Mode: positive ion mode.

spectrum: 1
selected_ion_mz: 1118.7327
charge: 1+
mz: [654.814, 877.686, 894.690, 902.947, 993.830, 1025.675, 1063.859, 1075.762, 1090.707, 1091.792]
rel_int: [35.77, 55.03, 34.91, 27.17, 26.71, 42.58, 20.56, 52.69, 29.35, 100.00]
Best ion formula, uncertain: C60H96N9O11+. Another ion of the same compound would help confirm this. Some main peaks are unassigned, so the spectrum may be mixed. Eluted at 45.5 min. Energy setting: 35.

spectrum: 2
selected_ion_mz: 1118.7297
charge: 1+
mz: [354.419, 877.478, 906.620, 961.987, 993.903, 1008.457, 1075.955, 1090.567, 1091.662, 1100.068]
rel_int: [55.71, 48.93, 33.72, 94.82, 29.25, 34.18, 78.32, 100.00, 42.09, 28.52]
Best ion formula, uncertain: C60H96N9O11+. Another ion of the same compound would help confirm this. Some main peaks are unassigned, so the spectrum may be mixed. Eluted at 45.6 min. Energy setting: 35.

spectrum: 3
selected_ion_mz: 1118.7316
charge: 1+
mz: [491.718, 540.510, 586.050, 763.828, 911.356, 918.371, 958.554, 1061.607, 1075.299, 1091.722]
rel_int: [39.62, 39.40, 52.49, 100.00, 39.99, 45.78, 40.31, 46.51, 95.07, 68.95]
Best ion formula, uncertain: C60H96N9O11+. Another ion of the same compound would help confirm this. Some main peaks are unassigned, so the spectrum may be mixed. Eluted at 45.6 min. Energy setting: 35.

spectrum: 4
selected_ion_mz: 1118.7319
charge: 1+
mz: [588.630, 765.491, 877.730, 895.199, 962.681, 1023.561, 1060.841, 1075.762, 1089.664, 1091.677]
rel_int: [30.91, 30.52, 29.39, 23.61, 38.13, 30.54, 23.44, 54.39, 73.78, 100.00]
Best ion formula, uncertain: C60H96N9O11+. Another ion of the same compound would help confirm this. Some main peaks are unassigned, so the spectrum may be mixed. Eluted at 45.6 min. Energy setting: 35.

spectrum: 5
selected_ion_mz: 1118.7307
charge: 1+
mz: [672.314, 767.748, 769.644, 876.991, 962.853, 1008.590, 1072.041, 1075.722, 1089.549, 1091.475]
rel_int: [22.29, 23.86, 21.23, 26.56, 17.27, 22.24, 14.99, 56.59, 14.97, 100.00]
Best ion formula, uncertain: C60H96N9O11+. Another ion of the same compound would help confirm this. Some main peaks are unassigned, so the spectrum may be mixed. Eluted at 45.7 min. Energy setting: 35.

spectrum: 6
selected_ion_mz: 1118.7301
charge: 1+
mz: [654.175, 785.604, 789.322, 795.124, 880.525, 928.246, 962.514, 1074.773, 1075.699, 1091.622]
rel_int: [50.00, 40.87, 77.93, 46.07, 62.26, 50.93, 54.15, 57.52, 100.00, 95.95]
Best ion formula, uncertain: C60H96N9O11+. Another ion of the same compound would help confirm this. Some main peaks are unassigned, so the spectrum may be mixed. Eluted at 45.7 min. Energy setting: 35.

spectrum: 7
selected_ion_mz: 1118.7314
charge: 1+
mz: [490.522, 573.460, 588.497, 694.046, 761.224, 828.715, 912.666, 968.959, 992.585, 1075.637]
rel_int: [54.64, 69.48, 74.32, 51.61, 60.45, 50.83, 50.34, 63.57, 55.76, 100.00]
Best ion formula, uncertain: C60H96N9O11+. Another ion of the same compound would help confirm this. Some main peaks are unassigned, so the spectrum may be mixed. Eluted at 45.7 min. Energy setting: 35.

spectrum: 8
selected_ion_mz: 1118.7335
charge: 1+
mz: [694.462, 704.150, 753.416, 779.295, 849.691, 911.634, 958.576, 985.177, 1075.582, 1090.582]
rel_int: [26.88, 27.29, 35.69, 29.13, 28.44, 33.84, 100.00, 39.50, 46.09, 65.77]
Best ion formula, uncertain: C60H96N9O11+. Another ion of the same compound would help confirm this. Some main peaks are unassigned, so the spectrum may be mixed. Eluted at 45.7 min. Energy setting: 35.

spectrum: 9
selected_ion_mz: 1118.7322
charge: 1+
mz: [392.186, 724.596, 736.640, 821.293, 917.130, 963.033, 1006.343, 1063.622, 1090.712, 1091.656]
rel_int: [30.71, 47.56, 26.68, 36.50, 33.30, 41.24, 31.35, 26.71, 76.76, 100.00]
Best ion formula, uncertain: C60H96N9O11+. Another ion of the same compound would help confirm this. Some main peaks are unassigned, so the spectrum may be mixed. Eluted at 45.8 min. Energy setting: 35.

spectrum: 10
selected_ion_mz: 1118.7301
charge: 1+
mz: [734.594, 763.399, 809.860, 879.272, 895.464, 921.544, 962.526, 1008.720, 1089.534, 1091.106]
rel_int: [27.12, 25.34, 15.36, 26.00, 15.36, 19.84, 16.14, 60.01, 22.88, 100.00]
Best ion formula, uncertain: C60H96N9O11+. Another ion of the same compound would help confirm this. Eluted at 45.8 min. Energy setting: 35.

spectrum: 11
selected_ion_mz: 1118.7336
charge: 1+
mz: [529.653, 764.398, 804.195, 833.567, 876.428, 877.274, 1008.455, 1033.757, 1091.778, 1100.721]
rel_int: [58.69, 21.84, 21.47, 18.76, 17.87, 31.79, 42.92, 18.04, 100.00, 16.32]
Best ion formula, uncertain: C60H96N9O11+. Another ion of the same compound would help confirm this. Some main peaks are unassigned, so the spectrum may be mixed. Eluted at 45.8 min. Energy setting: 35.

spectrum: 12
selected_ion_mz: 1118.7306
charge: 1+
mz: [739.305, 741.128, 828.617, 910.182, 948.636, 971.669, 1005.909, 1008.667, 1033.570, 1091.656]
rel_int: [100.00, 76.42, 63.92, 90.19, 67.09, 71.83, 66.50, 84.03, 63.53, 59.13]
Best ion formula, uncertain: C60H96N9O11+. Another ion of the same compound would help confirm this. Eluted at 45.9 min. Energy setting: 35.

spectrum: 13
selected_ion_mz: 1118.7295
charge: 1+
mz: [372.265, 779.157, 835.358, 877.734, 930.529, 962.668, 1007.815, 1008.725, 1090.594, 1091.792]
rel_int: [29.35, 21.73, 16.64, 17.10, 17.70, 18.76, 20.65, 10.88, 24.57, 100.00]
Best ion formula, uncertain: C60H96N9O11+. Another ion of the same compound would help confirm this. Some main peaks are unassigned, so the spectrum may be mixed. Eluted at 45.9 min. Energy setting: 35.

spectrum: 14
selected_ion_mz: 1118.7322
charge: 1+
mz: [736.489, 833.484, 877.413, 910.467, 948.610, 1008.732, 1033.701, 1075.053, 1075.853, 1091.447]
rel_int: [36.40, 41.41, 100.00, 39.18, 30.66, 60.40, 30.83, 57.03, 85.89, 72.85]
Best ion formula, uncertain: C60H96N9O11+. Another ion of the same compound would help confirm this. Some main peaks are unassigned, so the spectrum may be mixed. Eluted at 45.9 min. Energy setting: 35.

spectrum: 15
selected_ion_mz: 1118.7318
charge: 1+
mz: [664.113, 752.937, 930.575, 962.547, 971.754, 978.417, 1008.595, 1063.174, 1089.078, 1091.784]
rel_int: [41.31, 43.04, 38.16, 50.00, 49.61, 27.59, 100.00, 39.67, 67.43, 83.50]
Best ion formula, uncertain: C60H96N9O11+. Another ion of the same compound would help confirm this. Some main peaks are unassigned, so the spectrum may be mixed. Eluted at 46.0 min. Energy setting: 35.

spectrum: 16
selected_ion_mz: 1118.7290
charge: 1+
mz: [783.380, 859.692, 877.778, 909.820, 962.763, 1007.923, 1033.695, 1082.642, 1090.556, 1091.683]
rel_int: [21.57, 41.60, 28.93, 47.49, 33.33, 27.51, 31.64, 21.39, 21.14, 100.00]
Best ion formula, uncertain: C60H96N9O11+. Another ion of the same compound would help confirm this. Some main peaks are unassigned, so the spectrum may be mixed. Eluted at 46.0 min. Energy setting: 35.

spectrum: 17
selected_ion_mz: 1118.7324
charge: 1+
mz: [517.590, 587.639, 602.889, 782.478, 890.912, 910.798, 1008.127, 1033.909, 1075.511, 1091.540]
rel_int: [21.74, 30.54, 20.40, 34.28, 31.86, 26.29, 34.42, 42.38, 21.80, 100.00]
Best ion formula, uncertain: C60H96N9O11+. Another ion of the same compound would help confirm this. Some main peaks are unassigned, so the spectrum may be mixed. Eluted at 46.0 min. Energy setting: 35.

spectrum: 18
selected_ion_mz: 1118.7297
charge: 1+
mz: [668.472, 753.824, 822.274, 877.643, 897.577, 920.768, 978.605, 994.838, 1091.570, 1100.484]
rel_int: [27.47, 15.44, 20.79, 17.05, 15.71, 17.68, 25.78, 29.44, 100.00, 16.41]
Best ion formula, uncertain: C60H96N9O11+. Another ion of the same compound would help confirm this. Some main peaks are unassigned, so the spectrum may be mixed. Eluted at 46.0 min. Energy setting: 35.

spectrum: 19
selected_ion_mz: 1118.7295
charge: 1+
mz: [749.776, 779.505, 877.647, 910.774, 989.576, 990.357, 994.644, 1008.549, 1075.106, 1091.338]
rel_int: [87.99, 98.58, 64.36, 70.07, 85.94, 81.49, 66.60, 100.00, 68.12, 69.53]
Best ion formula, uncertain: C60H96N9O11+. Another ion of the same compound would help confirm this. Some main peaks are unassigned, so the spectrum may be mixed. Eluted at 46.1 min. Energy setting: 35.

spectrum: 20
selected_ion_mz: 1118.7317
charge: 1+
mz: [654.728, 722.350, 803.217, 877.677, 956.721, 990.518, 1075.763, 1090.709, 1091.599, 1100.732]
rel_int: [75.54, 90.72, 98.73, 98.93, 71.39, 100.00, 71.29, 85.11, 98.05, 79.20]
Best ion formula, uncertain: C60H96N9O11+. Another ion of the same compound would help confirm this. Some main peaks are unassigned, so the spectrum may be mixed. Eluted at 46.1 min. Energy setting: 35.

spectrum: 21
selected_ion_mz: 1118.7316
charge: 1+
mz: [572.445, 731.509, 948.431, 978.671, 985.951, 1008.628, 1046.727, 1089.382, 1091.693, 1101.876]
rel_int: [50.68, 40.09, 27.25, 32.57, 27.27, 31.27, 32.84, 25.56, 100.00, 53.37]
Best ion formula, uncertain: C60H96N9O11+. Another ion of the same compound would help confirm this. Confidence 0.56. Eluted at 46.1 min. Energy setting: 35.

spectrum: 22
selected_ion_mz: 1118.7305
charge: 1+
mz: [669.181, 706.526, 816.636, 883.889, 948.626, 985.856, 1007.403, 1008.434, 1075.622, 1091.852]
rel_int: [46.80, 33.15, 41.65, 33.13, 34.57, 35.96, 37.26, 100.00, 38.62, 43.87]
Best ion formula, uncertain: C60H96N9O11+. Another ion of the same compound would help confirm this. Some main peaks are unassigned, so the spectrum may be mixed. Eluted at 46.2 min. Energy setting: 35.

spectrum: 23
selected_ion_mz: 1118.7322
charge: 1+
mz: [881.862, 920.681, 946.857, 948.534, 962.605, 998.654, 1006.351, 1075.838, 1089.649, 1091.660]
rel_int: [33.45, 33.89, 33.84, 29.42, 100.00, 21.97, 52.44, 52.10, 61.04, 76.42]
Best ion formula, uncertain: C60H96N9O11+. Another ion of the same compound would help confirm this. Some main peaks are unassigned, so the spectrum may be mixed. Eluted at 46.2 min. Energy setting: 35.

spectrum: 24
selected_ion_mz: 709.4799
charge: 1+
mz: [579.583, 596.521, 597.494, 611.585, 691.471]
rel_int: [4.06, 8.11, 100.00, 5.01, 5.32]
Best ion formula, uncertain: C40H70O8P+. Some main peaks are unassigned, so the spectrum may be mixed. Eluted at 46.2 min. Energy setting: 35.

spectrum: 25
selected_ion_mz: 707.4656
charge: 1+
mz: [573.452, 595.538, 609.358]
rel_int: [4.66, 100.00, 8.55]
Best ion formula, uncertain: C38H69NaO8P+. Another ion of the same compound would help confirm this. Some main peaks are unassigned, so the spectrum may be mixed. Eluted at 46.2 min. Energy setting: 35.

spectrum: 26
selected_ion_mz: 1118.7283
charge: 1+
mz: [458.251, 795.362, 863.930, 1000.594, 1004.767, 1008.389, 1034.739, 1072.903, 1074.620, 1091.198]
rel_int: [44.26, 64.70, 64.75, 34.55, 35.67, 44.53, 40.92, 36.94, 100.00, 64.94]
Best ion formula, uncertain: C60H96N9O11+. Another ion of the same compound would help confirm this. Some main peaks are unassigned, so the spectrum may be mixed. Eluted at 46.2 min. Energy setting: 35.

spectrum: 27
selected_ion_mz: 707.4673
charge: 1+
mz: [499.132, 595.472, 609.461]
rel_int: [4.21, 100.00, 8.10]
Best ion formula, uncertain: C38H69NaO8P+. Another ion of the same compound would help confirm this. Eluted at 46.3 min. Energy setting: 35.

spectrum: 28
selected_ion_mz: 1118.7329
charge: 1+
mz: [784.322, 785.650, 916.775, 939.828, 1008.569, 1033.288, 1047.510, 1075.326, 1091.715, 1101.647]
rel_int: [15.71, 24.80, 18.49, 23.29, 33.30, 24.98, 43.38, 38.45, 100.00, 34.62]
Best ion formula, uncertain: C60H96N9O11+. Another ion of the same compound would help confirm this. Some main peaks are unassigned, so the spectrum may be mixed. Eluted at 46.3 min. Energy setting: 35.

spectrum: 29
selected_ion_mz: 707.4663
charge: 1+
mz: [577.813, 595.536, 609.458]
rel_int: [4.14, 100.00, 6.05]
Best ion formula, uncertain: C38H69NaO8P+. Another ion of the same compound would help confirm this. Some main peaks are unassigned, so the spectrum may be mixed. Eluted at 46.3 min. Energy setting: 35.

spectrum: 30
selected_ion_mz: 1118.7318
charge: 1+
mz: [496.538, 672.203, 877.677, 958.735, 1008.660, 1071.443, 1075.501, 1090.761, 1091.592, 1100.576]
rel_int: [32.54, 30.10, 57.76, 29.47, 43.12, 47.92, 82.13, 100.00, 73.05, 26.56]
Best ion formula, uncertain: C60H96N9O11+. Another ion of the same compound would help confirm this. Some main peaks are unassigned, so the spectrum may be mixed. Eluted at 46.3 min. Energy setting: 35.

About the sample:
Source given for the study: Brassica oleracea var. capitata
Instrument: LTQ-FT (Thermo Fisher Scientific)
Sample metadata: cultivar: K7-705; tissue: leaf; organism: Brassica oleracea var. capitata
Data set: Comparison of leaf metabolites among cabbage varieties
Repository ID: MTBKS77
